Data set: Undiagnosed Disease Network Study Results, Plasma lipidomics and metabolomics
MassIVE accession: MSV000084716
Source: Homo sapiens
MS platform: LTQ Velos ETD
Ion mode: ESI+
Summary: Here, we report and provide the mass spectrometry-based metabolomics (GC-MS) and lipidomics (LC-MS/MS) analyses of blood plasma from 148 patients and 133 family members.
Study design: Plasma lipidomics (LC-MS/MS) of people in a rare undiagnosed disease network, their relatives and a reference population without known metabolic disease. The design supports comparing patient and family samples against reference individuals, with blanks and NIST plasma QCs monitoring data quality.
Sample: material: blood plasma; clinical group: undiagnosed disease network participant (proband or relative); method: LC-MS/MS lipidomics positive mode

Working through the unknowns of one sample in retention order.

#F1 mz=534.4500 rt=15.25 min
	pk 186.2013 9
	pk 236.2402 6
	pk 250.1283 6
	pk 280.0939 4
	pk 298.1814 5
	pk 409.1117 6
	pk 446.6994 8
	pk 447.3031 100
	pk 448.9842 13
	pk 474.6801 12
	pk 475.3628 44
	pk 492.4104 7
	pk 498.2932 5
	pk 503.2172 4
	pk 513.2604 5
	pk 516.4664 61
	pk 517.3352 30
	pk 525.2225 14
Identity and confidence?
Tentative composition C33H60NO4+. This scan alone may not settle the call. Some main peaks are unassigned, so the spectrum may be mixed.

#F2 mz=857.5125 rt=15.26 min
	pk 265.0490 2
	pk 283.0228 100
	pk 575.4802 41
	pk 597.4766 93
	pk 601.3693 4
	pk 615.5183 7 <C36H71O7+>
What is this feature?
Likely the lipid PI 34:2 (C43H79O13P, [M+Na]+).

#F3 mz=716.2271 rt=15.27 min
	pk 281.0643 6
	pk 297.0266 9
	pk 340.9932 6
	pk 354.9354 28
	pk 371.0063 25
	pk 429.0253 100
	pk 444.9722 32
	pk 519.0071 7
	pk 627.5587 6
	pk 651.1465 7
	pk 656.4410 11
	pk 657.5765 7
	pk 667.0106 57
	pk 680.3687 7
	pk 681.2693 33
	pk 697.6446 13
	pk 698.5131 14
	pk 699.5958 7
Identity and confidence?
Likely siloxane background ion. This scan alone may not settle the call.

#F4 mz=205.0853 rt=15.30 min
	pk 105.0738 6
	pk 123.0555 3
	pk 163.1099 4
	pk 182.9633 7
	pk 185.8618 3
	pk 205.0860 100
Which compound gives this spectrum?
Tentative composition C12H13O3+. This scan alone may not settle the call.

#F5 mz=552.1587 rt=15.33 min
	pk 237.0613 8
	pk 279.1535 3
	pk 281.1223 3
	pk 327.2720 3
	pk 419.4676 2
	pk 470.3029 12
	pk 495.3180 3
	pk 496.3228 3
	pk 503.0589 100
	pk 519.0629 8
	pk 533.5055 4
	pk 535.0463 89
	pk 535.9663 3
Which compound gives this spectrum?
Likely siloxane background ion. This scan alone may not settle the call.

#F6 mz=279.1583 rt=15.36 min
	pk 149.0232 100 <C8H5O3+>
	pk 229.9234 10
	pk 239.9222 3
	pk 249.9039 2
What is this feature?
Likely formula C16H22O4 ([M+H]+, ion C16H23O4+).
Chance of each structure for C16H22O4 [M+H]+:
Dibutyl phthalate, CCCCOC(=O)c1ccccc1C(=O)OCCCC (30%)
Diisobutyl phthalate, CC(C)COC(=O)c1ccccc1C(=O)OCC(C)C (8%)
MEHP, CCCCC(CC)COC(=O)c1ccccc1C(=O)O (5%)
Octyl hydrogen phthalate, CCCCCCCCOC(=O)c1ccccc1C(=O)O (5%)
something else (52%)

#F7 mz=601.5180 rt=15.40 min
	pk 93.0696 11 <C7H9+>
	pk 95.0853 42 <C7H11+>
	pk 97.1009 14 <C7H13+>
	pk 107.0854 10 <C8H11+>
	pk 109.1010 27 <C8H13+>
	pk 111.1166 7 <C8H15+>
	pk 121.1011 23 <C9H13+>
	pk 123.1167 18 <C9H15+>
	pk 133.1012 8 <C10H13+>
	pk 135.1168 23 <C10H15+>
	pk 137.1325 8 <C10H17+>
	pk 149.1324 13 <C11H17+>
	pk 163.1482 9 <C12H19+>
	pk 175.1479 7 <C13H19+>
	pk 247.2422 7 <C18H31+>
	pk 263.2369 14 <C18H31O+>
	pk 265.2524 19 <C18H33O+>
	pk 601.5190 100 <precursor>
What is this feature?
Likely formula C39H70O5 ([M+H-H2O]+, ion C39H69O4+).

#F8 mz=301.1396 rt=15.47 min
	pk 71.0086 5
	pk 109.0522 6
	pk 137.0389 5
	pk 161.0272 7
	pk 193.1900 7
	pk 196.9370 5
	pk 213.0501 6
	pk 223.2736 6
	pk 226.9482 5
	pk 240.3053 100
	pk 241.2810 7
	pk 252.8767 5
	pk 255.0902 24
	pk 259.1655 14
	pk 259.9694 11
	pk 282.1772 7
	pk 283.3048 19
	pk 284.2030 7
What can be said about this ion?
Composition C16H22NaO4+; not identified further. This ion alone may not settle the call. Some main peaks are unassigned, so the spectrum may be mixed.
